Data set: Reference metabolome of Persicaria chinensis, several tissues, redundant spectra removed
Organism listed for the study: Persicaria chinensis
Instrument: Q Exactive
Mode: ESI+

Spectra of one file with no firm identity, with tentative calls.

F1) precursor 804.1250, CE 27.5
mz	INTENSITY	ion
79.019	7	C5H3O+
81.034	2
97.029	2
125.023	4
127.039	3
143.034	8	C6H7O4+
153.018	100	C7H5O4+
154.022	2
187.039	3
191.034	2
203.034	2
215.034	3
231.029	13	C12H7O5+
237.040	3
241.013	3
259.024	21	C13H7O6+
261.040	2
277.034	84	C13H9O7+
278.038	5
297.061	3
303.014	15
Tentatively O=C(OC1OC2COC(=O)c3cc(O)c(O)c(O)c3-c3c(cc(O)c(O)c3O)C(=O)OC(C2O)C1OC(=O)c1cc(O)c(O)c(O)c1)c1cc(O)c(O)c(O)c1 or a related isomer (C34H26O22, [M+NH4]+). Class: Tannins.

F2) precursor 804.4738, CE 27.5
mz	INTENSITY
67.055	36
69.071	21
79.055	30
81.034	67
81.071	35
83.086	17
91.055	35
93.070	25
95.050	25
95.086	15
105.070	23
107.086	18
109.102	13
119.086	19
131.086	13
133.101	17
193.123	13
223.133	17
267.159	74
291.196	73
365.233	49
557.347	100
Low-mass fragments fit 133.101 C10H13+, 131.086 C10H11+, 119.086 C9H11+, 109.102 C8H13+, 107.086 C8H11+, 105.070 C8H9+, 95.086 C7H11+, 95.050 C6H7O+, 93.070 C7H9+, 91.055 C7H7+. Commonly read as 91.055 (benzyl or tropylium), though other structures fit.

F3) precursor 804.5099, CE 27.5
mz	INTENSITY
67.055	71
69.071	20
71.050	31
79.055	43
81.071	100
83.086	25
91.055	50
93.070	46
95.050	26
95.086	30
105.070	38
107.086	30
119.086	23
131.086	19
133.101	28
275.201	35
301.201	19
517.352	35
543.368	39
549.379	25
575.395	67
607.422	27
Low-mass fragments fit 133.101 C10H13+, 131.086 C10H11+, 119.086 C9H11+, 107.086 C8H11+, 105.070 C8H9+, 95.086 C7H11+, 95.050 C6H7O+, 93.070 C7H9+, 91.055 C7H7+. Commonly read as 91.055 (benzyl or tropylium), though other structures fit.

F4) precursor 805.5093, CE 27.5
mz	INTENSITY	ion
67.055	39	C5H7+
79.055	46	C6H7+
81.071	100	C6H9+
91.055	23	C7H7+
93.070	29	C7H9+
95.050	16	C6H7O+
95.086	22	C7H11+
105.070	19	C8H9+
107.086	15	C8H11+
109.065	47	C7H9O+
117.070	13	C9H9+
119.086	22	C9H11+
121.102	10	C9H13+
131.086	12	C10H11+
145.101	13	C11H13+
147.081	10	C10H11O+
184.073	11	C9H12O4+•
273.185	22	C18H25O2+
291.195	80	C18H27O3+
335.258	35	C21H35O3+
365.233	11	C21H33O5+
625.446	32	C39H61O6+ loss of C6H12O6
Ion formula probably C45H73O12+.

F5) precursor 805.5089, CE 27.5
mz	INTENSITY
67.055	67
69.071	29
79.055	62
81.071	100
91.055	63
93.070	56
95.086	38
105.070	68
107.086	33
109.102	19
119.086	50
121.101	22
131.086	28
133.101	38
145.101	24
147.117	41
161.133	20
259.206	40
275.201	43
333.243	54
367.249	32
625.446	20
Mass differences fit C6H12O6 to 625.446. Low-mass fragments fit 161.133 C12H17+, 147.117 C11H15+, 145.101 C11H13+, 133.101 C10H13+, 131.086 C10H11+, 121.101 C9H13+, 119.086 C9H11+, 109.102 C8H13+, 107.086 C8H11+, 105.070 C8H9+, 95.086 C7H11+, 93.070 C7H9+, 91.055 C7H7+. Commonly read as 91.055 (benzyl or tropylium), though other structures fit.

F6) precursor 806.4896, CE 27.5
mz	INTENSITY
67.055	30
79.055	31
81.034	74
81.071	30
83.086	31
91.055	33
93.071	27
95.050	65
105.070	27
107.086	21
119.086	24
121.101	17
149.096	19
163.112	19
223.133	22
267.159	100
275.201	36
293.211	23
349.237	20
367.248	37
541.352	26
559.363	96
Low-mass fragments fit 163.112 C11H15O+, 149.096 C10H13O+, 121.101 C9H13+, 119.086 C9H11+, 107.086 C8H11+, 105.070 C8H9+, 95.050 C6H7O+, 93.071 C7H9+.

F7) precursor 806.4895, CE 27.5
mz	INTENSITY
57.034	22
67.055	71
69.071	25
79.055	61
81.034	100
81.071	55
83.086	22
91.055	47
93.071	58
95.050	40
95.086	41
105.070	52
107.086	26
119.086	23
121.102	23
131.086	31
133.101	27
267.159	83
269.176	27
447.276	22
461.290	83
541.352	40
Low-mass fragments fit 133.101 C10H13+, 131.086 C10H11+, 121.102 C9H13+, 119.086 C9H11+, 107.086 C8H11+, 105.070 C8H9+, 95.050 C6H7O+, 83.086 C6H11+.

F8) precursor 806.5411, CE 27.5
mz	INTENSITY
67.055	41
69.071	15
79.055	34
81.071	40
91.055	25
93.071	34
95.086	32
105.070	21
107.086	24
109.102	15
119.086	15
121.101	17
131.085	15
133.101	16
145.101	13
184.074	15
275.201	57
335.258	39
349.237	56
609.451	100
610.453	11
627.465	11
Low-mass fragments fit 145.101 C11H13+, 133.101 C10H13+, 131.085 C10H11+, 121.101 C9H13+, 119.086 C9H11+, 109.102 C8H13+, 107.086 C8H11+, 105.070 C8H9+, 95.086 C7H11+, 91.055 C7H7+. Commonly read as 91.055 (benzyl or tropylium), though other structures fit.

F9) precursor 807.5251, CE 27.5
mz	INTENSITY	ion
67.055	57	C5H7+
69.071	25	C5H9+
79.055	55	C6H7+
81.071	59	C6H9+
83.086	25	C6H11+
91.055	39	C7H7+
93.070	62	C7H9+
95.050	74	C6H7O+
95.086	44	C7H11+
105.070	32	C8H9+
107.086	40	C8H11+
119.086	25	C9H11+
121.101	26	C9H13+
133.101	22	C10H13+
149.096	26	C10H13O+
163.112	26	C11H15O+
223.133	61	C13H19O3+
275.201	67	C18H27O2+
293.211	43	C18H29O3+
335.258	100	C21H35O3+
367.248	44	C21H35O5+
627.462	77	C39H63O6+ loss of C6H12O6
Ion C45H75O12+, likely [M+H]+ of C45H74O12; structure open.
Chance of each structure for C45H74O12 [M+H]+: 21-Hydroxy-oligomycin A, CCC1C=CC=CCC(C)C(O)C(C)(O)C(=O)C(C)C(O)C(C)C(=O)C(C)C(O)C(C)C=CC(=O)OC2C(C)C(CC1O)OC1(CCC(C)C(CC(C)O)O1)C2C, p=0.15 | CCC1C=CC=CCC(C)C(C)(O)C(C)(O)C(=O)C(C)C(O)C(C)C(=O)C(C)C(O)C(C)C=CC(=O)OC2CC(CC1O)OC1(CCC(C)C(CC(C)O)O1)C2C, p=0.04 | other, p=0.81

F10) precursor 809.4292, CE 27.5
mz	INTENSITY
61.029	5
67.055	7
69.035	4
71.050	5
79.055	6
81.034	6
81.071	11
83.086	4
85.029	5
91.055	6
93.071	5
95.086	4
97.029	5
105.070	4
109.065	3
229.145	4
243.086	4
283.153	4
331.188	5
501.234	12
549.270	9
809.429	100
Low-mass fragments fit 109.065 C7H9O+, 105.070 C8H9+.

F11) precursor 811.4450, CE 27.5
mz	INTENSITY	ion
61.029	5	C2H5O2+
67.055	3	C5H7+
69.034	4	C4H5O+
73.029	3	C3H5O2+
79.055	4	C6H7+
81.034	3	C5H5O+
81.071	6	C6H9+
85.029	5	C4H5O2+
91.040	2	C3H7O3+
91.055	4	C7H7+
93.070	3	C7H9+
95.050	2	C6H7O+
95.086	2	C7H11+
97.029	4	C5H5O2+
105.070	3	C8H9+
131.086	2	C10H11+
243.084	4	C9H16NaO6+
283.152	3	C13H24NaO5+
333.203	2	C18H30NaO4+
501.231	15	C22H38NaO11+
551.282	9	C27H44NaO10+
811.445	100	C40H68NaO15+ (precursor)
Ion formula probably C40H68NaO15+.

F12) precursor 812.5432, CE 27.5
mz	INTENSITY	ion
60.082	6	C3H10N+
71.074	4
86.097	30	C5H12N+
98.985	4
104.108	3
125.000	22	C2H6O4P+
184.074	100	C5H15NO4P+
185.077	2
794.533	7	C44H77NO9P+ loss of H2O
Ion C44H79NO10P+, likely [M+H]+ of C44H78NO10P; structure open. Class: Glycerophospholipids.

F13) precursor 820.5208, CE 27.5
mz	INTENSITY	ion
67.055	25	C5H7+
69.071	15	C5H9+
79.055	33	C6H7+
81.071	75	C6H9+
83.086	25	C6H11+
91.055	24	C7H7+
93.070	22	C7H9+
95.086	19	C7H11+
97.065	15	C6H9O+
105.070	25	C8H9+
107.086	13	C8H11+
109.065	28	C7H9O+
119.086	18	C9H11+
131.086	13	C10H11+
133.101	14	C10H13+
145.101	10	C11H13+
184.074	10	C9H12O4+•
275.201	33	C18H27O2+
349.237	22	C21H33O4+
623.431	100	C39H59O6+ loss of C6H15NO6
624.433	19
641.441	9	C39H61O7+ loss of C6H13NO5
Ion C45H74NO12+, likely [M+NH4]+ of C45H70O12; structure open.
Chance of each structure for C45H70O12 [M+NH4]+: arabidopside B, CCC=CCC1C(=O)C=CC1CCCCCCCC(=O)OCC(COC1OC(CO)C(O)C(O)C1O)OC(=O)CCCCCCCC1C=CC(=O)C1CC=CCC, p=0.49 | other, p=0.51

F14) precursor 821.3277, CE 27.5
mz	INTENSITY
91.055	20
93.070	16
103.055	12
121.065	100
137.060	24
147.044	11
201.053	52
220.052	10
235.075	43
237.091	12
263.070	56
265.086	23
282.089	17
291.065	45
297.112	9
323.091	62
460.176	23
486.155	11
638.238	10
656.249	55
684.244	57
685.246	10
Low-mass fragments fit 137.060 C8H9O2+, 121.065 C8H9O+, 103.055 C8H7+, 93.070 C7H9+, 91.055 C7H7+. Commonly read as 91.055 (benzyl or tropylium), though other structures fit.

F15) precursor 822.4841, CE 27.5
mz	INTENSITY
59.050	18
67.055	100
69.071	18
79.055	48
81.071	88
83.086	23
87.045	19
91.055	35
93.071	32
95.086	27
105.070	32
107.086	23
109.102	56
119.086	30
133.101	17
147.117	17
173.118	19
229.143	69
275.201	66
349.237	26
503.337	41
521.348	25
Low-mass fragments fit 173.118 C9H17O3+, 147.117 C11H15+, 133.101 C10H13+, 119.086 C9H11+, 109.102 C8H13+, 107.086 C8H11+, 105.070 C8H9+, 95.086 C7H11+, 93.071 C7H9+, 91.055 C7H7+. Commonly read as 91.055 (benzyl or tropylium), though other structures fit.

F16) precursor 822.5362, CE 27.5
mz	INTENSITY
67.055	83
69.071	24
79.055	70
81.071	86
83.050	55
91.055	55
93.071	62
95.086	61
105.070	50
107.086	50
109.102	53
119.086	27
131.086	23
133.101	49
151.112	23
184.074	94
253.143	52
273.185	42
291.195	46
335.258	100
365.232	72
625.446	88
Low-mass fragments fit 151.112 C10H15O+, 133.101 C10H13+, 131.086 C10H11+, 119.086 C9H11+, 109.102 C8H13+, 107.086 C8H11+, 105.070 C8H9+, 95.086 C7H11+.

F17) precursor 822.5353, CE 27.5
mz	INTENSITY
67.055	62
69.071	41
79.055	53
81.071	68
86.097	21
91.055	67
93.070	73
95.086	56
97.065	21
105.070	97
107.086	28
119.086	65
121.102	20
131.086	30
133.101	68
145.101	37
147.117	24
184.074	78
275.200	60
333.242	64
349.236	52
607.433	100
Low-mass fragments fit 147.117 C11H15+, 145.101 C11H13+, 133.101 C10H13+, 131.086 C10H11+, 119.086 C9H11+, 107.086 C8H11+, 105.070 C8H9+, 97.065 C6H9O+, 95.086 C7H11+, 93.070 C7H9+, 91.055 C7H7+. Commonly read as 91.055 (benzyl or tropylium), though other structures fit.

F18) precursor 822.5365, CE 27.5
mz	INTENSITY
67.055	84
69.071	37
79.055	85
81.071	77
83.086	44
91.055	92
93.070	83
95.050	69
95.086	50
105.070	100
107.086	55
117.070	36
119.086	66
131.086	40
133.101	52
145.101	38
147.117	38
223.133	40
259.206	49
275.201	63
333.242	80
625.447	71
Low-mass fragments fit 147.117 C11H15+, 145.101 C11H13+, 133.101 C10H13+, 131.086 C10H11+, 119.086 C9H11+, 117.070 C9H9+, 107.086 C8H11+, 105.070 C8H9+, 95.086 C7H11+, 95.050 C6H7O+, 93.070 C7H9+, 91.055 C7H7+. Commonly read as 91.055 (benzyl or tropylium), though other structures fit.

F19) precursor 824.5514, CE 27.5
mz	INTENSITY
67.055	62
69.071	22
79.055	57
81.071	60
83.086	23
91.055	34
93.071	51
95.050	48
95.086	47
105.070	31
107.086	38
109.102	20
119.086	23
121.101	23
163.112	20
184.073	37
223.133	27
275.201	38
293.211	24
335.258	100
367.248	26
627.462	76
Low-mass fragments fit 163.112 C11H15O+, 121.101 C9H13+, 119.086 C9H11+, 109.102 C8H13+, 107.086 C8H11+, 105.070 C8H9+, 95.086 C7H11+, 95.050 C6H7O+, 93.071 C7H9+, 91.055 C7H7+. Commonly read as 91.055 (benzyl or tropylium), though other structures fit.

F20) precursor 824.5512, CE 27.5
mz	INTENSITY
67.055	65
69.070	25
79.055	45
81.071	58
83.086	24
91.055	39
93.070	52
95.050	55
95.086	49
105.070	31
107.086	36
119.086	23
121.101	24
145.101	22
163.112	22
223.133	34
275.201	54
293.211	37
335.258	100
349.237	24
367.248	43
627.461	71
Low-mass fragments fit 163.112 C11H15O+, 145.101 C11H13+, 121.101 C9H13+, 119.086 C9H11+, 107.086 C8H11+, 105.070 C8H9+, 95.086 C7H11+, 95.050 C6H7O+, 93.070 C7H9+, 91.055 C7H7+, 69.070 C5H9+. Commonly read as 91.055 (benzyl or tropylium), though other structures fit.

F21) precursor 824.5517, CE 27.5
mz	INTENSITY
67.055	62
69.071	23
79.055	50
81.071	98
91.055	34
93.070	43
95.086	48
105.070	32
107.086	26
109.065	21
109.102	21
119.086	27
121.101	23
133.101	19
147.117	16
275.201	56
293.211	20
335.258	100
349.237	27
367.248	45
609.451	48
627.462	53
Low-mass fragments fit 147.117 C11H15+, 133.101 C10H13+, 121.101 C9H13+, 119.086 C9H11+, 109.102 C8H13+, 109.065 C7H9O+, 107.086 C8H11+, 105.070 C8H9+, 95.086 C7H11+, 93.070 C7H9+, 91.055 C7H7+. Commonly read as 91.055 (benzyl or tropylium), though other structures fit.

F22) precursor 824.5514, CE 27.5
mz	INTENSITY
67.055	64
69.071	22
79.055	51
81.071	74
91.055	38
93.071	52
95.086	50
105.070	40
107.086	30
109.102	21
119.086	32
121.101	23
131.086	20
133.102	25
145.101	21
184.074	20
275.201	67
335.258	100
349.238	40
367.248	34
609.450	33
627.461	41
Low-mass fragments fit 145.101 C11H13+, 133.102 C10H13+, 131.086 C10H11+, 121.101 C9H13+, 119.086 C9H11+, 109.102 C8H13+, 107.086 C8H11+, 105.070 C8H9+, 95.086 C7H11+, 93.071 C7H9+, 91.055 C7H7+. Commonly read as 91.055 (benzyl or tropylium), though other structures fit.
